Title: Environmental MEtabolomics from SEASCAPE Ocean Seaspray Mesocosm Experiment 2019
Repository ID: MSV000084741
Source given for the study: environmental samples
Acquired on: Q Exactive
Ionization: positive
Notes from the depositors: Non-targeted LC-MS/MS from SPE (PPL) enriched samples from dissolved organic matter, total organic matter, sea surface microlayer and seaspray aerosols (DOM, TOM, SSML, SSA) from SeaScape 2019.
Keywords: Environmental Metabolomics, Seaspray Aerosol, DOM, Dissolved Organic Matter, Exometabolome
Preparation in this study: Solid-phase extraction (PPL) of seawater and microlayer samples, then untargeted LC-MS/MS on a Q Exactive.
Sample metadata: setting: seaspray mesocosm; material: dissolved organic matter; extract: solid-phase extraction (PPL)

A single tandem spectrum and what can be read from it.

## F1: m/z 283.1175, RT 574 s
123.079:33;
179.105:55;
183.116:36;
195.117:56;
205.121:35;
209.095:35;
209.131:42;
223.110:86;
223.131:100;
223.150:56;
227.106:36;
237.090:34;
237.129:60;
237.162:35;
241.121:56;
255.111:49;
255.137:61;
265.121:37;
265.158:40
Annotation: Probably not a sample metabolite as such: calcium adduct ion, CaC9H22N3O3Na+. Estimated probability 0.63.
